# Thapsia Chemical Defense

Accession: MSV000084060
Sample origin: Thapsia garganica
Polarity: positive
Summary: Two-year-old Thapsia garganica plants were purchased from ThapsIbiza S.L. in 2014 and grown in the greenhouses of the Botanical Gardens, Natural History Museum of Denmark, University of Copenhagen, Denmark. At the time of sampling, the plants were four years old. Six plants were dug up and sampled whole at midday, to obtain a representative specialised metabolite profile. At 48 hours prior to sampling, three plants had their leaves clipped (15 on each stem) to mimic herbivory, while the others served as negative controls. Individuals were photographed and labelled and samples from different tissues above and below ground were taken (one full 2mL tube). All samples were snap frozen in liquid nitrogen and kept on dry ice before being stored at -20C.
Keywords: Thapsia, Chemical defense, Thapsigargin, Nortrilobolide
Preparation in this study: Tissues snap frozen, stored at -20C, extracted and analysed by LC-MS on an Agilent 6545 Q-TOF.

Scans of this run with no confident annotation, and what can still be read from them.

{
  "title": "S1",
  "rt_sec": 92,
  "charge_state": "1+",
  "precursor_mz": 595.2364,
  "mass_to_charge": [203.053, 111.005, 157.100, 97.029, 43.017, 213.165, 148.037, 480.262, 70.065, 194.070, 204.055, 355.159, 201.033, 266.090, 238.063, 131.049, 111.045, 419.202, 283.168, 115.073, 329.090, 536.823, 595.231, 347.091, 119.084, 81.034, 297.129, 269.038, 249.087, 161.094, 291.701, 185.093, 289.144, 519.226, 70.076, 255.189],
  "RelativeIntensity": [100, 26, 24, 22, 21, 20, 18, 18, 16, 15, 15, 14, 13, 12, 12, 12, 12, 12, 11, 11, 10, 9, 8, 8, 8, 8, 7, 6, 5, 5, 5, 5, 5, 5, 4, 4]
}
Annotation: Precursor loses C6H8O6 to 419.202. Fragments with one fitting formula: 157.100 C12H13+, 111.045 C6H7O2+, 81.034 C5H5O+, 70.065 C4H8N+, 43.017 C2H3O+.

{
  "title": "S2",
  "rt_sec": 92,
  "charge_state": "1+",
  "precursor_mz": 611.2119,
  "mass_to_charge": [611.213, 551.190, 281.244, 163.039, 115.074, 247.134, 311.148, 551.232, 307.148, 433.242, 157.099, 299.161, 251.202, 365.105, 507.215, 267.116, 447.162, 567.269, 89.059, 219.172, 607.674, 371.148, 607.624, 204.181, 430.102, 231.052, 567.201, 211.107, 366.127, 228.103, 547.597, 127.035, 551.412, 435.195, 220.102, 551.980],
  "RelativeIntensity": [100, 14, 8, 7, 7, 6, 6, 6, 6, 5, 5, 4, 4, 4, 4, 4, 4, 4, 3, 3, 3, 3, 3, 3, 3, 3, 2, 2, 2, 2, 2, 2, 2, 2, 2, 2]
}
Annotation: Precursor loses C2H4O2 to 551.190. Fragments with one fitting formula: 89.059 C4H9O2+.

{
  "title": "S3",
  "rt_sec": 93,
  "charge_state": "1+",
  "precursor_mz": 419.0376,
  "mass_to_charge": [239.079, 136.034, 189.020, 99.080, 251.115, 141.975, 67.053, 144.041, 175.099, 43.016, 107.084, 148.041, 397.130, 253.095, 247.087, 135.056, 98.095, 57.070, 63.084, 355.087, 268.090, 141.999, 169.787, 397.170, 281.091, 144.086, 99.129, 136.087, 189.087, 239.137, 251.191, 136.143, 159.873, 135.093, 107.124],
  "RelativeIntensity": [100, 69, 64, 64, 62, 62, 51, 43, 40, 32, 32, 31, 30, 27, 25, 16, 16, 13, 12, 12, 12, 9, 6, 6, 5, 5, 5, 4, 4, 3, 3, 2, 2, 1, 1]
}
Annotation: Fragments with one fitting formula: 98.095 C6H12N+, 57.070 C4H9+.

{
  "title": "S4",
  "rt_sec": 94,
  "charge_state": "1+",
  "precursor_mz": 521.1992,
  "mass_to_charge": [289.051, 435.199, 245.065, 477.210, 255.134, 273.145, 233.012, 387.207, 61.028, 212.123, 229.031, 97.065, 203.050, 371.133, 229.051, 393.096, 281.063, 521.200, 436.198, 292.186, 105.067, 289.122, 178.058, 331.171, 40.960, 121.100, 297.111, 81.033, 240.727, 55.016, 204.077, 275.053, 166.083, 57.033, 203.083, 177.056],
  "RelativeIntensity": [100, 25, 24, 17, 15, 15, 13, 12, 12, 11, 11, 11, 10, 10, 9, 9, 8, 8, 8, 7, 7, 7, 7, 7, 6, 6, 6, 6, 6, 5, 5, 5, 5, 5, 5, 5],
  "annotation": ["C9H14NaO9+", "", "C10H13O7+", "C23H34NaO9+", "C15H20NaO2+", "C15H22NaO3+", "C4H9O11+", "", "C2H5O2+", "", "C7H10NaO7+", "C6H9O+", "", "C17H23O9+", "", "", "", "C24H34NaO11+ precursor", "", "", "", "", "", "C14H28NaO7+", "", "C9H13+", "C16H18NaO4+", "C5H5O+", "", "CH4NaO+", "", "", "", "C3H5O+", "", ""]
}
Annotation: Ion formula probably C24H34NaO11+.

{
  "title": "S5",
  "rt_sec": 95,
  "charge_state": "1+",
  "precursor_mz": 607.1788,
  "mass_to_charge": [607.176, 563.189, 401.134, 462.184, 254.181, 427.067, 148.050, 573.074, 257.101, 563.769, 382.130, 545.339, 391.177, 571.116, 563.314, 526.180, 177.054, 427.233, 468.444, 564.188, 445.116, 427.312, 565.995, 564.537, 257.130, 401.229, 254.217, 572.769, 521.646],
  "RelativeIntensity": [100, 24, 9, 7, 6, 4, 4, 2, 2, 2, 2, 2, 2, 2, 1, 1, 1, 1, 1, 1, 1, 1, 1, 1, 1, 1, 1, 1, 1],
  "annotation": ["C30H32NaO12+ precursor", "C29H32NaO10+", "", "C24H30O9+•", "", "C21H15O10+", "", "", "C12H17O6+", "", "", "", "", "", "", "", "C10H9O3+", "", "", "", "", "", "", "", "", "", "", "", ""]
}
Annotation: Ion formula probably C30H32NaO12+.

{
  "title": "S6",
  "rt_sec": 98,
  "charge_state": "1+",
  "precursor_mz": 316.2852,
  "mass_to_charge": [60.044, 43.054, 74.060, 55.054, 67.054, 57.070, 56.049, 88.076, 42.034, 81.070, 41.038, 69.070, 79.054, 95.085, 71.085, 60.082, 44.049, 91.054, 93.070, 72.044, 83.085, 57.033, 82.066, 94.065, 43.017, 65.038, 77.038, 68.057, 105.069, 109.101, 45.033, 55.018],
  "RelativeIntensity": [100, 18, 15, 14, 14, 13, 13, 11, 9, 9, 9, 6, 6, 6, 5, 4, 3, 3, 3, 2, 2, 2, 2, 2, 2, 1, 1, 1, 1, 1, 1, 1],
  "annotation": ["C2H6NO+", "C3H7+", "C3H8NO+", "C4H7+", "C5H7+", "C4H9+", "C3H6N+", "C4H10NO+", "C2H4N+", "C6H9+", "C3H5+", "C5H9+", "C6H7+", "C7H11+", "C5H11+", "", "", "", "", "", "", "", "", "", "", "", "", "", "", "", "", ""]
}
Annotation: Ion C18H38NO3+, likely [M+H]+ of C18H37NO3; structure open.

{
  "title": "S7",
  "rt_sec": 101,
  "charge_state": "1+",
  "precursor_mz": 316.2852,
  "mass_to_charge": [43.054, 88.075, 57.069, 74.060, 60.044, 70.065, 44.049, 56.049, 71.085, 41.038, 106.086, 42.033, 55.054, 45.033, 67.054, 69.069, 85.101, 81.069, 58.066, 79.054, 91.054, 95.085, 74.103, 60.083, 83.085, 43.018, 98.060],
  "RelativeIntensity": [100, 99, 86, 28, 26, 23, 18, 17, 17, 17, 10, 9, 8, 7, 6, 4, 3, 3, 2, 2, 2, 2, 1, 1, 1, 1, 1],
  "annotation": ["C3H7+", "C4H10NO+", "C4H9+", "C3H8NO+", "C2H6NO+", "C4H8N+", "C2H6N+", "C3H6N+", "C5H11+", "C3H5+", "C4H12NO2+", "C2H4N+", "C4H7+", "C2H5O+", "C5H7+", "", "", "", "", "", "", "", "", "", "", "", ""]
}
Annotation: Ion C18H38NO3+, likely [M+H]+ of C18H37NO3; structure open.

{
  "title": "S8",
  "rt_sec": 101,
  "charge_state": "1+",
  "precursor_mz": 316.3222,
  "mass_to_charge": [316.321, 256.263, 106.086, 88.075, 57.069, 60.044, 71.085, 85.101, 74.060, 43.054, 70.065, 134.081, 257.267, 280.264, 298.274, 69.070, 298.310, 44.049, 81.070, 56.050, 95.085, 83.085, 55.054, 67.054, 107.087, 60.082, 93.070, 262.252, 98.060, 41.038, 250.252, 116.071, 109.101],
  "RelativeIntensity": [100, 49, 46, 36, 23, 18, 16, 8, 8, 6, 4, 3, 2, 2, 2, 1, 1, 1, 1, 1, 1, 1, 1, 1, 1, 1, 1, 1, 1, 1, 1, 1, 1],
  "annotation": ["C19H42NO2+ precursor", "C16H34NO+", "C4H12NO2+", "C4H10NO+", "C4H9+", "C2H6NO+", "C5H11+", "C6H13+", "C3H8NO+", "C3H7+", "C4H8N+", "", "", "", "", "", "", "", "", "", "", "", "", "", "", "", "", "", "", "", "", "", ""]
}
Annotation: Ion C19H42NO2+, likely [M+H]+ of C19H41NO2; structure open. Likely class: Organonitrogen compounds.
Possible structures for C19H41NO2 [M+H]+ (probability): 2-[2-hydroxyethyl(pentadecyl)amino]ethanol, CCCCCCCCCCCCCCCN(CCO)CCO: 0.30; something else: 0.70

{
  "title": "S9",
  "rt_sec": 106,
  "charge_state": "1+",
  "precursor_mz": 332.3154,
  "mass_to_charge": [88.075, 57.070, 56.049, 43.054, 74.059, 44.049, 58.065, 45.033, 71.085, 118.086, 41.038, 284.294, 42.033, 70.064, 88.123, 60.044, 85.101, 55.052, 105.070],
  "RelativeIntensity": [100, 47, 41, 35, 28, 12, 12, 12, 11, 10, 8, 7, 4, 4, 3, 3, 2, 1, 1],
  "annotation": ["C4H10NO+", "C4H9+", "C3H6N+", "C3H7+", "C3H8NO+", "C2H6N+", "C3H8N+", "C2H5O+", "C5H11+", "C5H12NO2+", "C3H5+", "C18H38NO+", "C2H4N+", "", "", "", "", "", ""]
}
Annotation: Ion C19H42NO3+, likely [M+H]+ of C19H41NO3; structure open.
Possible structures for C19H41NO3 [M+H]+ (probability): CCCCCCCCCCCCCCC[N+]([O-])(CCO)CCO (in silico): 0.16; something else: 0.84

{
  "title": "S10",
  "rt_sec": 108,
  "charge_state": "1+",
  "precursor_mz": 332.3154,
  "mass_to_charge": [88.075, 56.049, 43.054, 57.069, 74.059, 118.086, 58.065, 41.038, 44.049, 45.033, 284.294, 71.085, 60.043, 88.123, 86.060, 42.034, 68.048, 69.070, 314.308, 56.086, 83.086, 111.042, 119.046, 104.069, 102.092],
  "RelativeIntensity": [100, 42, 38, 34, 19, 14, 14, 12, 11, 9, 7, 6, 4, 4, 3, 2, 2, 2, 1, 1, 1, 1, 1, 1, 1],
  "annotation": ["C4H10NO+", "C3H6N+", "C3H7+", "C4H9+", "C3H8NO+", "C5H12NO2+", "C3H8N+", "C3H5+", "C2H6N+", "C2H5O+", "C18H38NO+", "C5H11+", "C2H6NO+", "", "", "", "", "", "", "", "", "", "", "", ""]
}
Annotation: Ion C19H42NO3+, likely [M+H]+ of C19H41NO3; structure open. Likely class: Organonitrogen compounds.
Possible structures for C19H41NO3 [M+H]+ (probability): CCCCCCCCCCCCCCC[N+]([O-])(CCO)CCO (in silico): 0.16; something else: 0.84

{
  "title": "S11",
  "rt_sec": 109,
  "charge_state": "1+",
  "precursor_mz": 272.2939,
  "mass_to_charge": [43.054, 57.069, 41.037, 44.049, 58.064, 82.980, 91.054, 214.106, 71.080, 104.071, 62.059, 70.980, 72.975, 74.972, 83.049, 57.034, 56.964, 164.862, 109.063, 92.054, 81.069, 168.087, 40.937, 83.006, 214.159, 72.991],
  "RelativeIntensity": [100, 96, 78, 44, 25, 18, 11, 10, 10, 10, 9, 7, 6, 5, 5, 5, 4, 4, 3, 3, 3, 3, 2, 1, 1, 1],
  "annotation": ["C3H7+", "C4H9+", "C3H5+", "C2H6N+", "C3H8N+", "", "", "", "", "", "C2H8NO+", "", "", "", "", "C3H5O+", "", "", "", "", "", "", "", "", "", ""]
}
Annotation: Ion C17H38NO+, likely [M+H]+ of C17H37NO; structure open.
Possible structures for C17H37NO [M+H]+ (probability): CCCCCCCCCCCCCC(C)NCCO (in silico): 0.10; something else: 0.90

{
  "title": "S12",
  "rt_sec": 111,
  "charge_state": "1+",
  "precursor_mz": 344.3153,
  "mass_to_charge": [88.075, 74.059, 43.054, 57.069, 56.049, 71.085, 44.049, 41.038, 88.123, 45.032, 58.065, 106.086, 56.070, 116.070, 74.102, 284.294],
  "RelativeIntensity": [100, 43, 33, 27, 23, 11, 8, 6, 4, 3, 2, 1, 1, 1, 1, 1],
  "annotation": ["C4H10NO+", "C3H8NO+", "C3H7+", "C4H9+", "C3H6N+", "C5H11+", "C2H6N+", "C3H5+", "", "", "", "", "", "", "", ""]
}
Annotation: Ion C20H42NO3+, likely [M+H]+ of C20H41NO3; structure open.

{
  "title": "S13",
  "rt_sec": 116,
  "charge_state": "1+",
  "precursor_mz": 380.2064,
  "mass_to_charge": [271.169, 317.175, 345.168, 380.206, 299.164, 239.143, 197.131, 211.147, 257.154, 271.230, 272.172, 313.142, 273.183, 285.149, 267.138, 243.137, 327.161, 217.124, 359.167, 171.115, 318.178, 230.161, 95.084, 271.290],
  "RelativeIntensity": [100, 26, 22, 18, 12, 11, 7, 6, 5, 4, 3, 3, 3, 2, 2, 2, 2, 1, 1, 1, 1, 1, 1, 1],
  "annotation": ["C18H23O2+", "C19H25O4+", "C20H25O5+", "C20H30NO6+ precursor", "C19H23O3+", "C17H19O+", "C15H17+", "C16H19+", "C17H21O2+", "", "", "", "", "", "", "", "", "", "", "", "", "", "", ""]
}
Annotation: Ion C20H30NO6+, likely [M+NH4]+ of C20H26O6; structure open.
Possible structures for C20H26O6 [M+NH4]+ (probability): C=CC1(C)CCC2C(C)(C)C3C=C(CC(=O)OC)C2(OC3=O)C1C(=O)O: 0.16; gibberellin A25, C=C1CC23CC1CCC2C1(C(=O)O)CCCC(C)(C(=O)O)C1C3C(=O)O: 0.09; C=C1CC23CC1CCC2C12CC(OC)C(O)C(C)(C(=O)O1)C2C3C(=O)O: 0.07; something else: 0.68

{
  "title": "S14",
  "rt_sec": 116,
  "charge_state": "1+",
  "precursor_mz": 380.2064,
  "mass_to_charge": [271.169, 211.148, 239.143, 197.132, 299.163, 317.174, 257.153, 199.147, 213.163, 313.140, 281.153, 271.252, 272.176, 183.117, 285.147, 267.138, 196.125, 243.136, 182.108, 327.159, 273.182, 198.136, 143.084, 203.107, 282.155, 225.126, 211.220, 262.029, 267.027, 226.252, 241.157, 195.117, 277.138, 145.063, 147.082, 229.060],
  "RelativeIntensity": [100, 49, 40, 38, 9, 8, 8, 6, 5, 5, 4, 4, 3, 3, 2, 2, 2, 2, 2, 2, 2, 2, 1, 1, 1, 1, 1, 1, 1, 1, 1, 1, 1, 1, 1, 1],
  "annotation": ["C18H23O2+", "C16H19+", "C17H19O+", "C15H17+", "C19H23O3+", "C19H25O4+", "C17H21O2+", "C15H19+", "C16H21+", "C19H21O4+", "C19H21O2+", "", "", "", "", "", "", "", "", "", "", "", "", "", "", "", "", "", "", "", "", "", "", "", "", ""]
}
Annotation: Ion C20H30NO6+, likely [M+NH4]+ of C20H26O6; structure open.

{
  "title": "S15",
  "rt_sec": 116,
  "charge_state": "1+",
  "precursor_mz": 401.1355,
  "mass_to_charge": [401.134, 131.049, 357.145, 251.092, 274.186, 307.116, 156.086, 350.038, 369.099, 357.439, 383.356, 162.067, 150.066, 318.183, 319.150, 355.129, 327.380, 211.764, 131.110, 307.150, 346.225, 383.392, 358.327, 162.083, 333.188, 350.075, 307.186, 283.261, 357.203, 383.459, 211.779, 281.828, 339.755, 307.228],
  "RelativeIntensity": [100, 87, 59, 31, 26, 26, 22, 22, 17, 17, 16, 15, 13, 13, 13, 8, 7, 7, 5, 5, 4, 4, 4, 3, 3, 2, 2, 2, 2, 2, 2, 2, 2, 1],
  "annotation": ["C20H26KO6+ precursor", "C9H7O+", "C19H26KO4+", "C13H15O5+", "", "C16H19O6+", "", "", "", "", "", "C10H10O2+•", "C9H10O2+•", "C19H26O4+•", "", "C19H24KO4+", "", "", "", "", "", "", "", "", "", "", "", "", "", "", "", "", "", ""]
}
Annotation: Ion formula probably C20H26KO6+. Another ion of the same compound would help confirm this.

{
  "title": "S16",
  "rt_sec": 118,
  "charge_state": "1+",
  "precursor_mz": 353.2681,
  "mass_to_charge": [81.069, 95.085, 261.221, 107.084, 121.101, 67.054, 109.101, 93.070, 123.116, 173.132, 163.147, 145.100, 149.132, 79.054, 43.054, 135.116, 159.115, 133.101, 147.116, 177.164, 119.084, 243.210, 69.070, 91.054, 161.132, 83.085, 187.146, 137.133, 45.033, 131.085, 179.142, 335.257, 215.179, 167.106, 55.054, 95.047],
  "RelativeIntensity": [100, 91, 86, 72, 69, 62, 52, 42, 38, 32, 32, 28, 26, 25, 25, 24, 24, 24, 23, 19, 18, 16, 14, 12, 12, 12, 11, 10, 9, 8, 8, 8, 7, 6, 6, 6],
  "annotation": ["C6H9+", "C7H11+", "C18H29O+", "C8H11+", "C9H13+", "C5H7+", "C8H13+", "C7H9+", "C9H15+", "C13H17+", "C12H19+", "C11H13+", "C11H17+", "C6H7+", "C3H7+", "C10H15+", "C12H15+", "C10H13+", "C11H15+", "C13H21+", "", "C18H27+", "C5H9+", "C7H7+", "C12H17+", "C6H11+", "C14H19+", "", "C2H5O+", "C10H11+", "C12H19O+", "C21H35O3+", "", "C10H15O2+", "C4H7+", ""]
}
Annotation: Tentatively the lipid MG 18:3 (C21H36O4, [M+H]+).
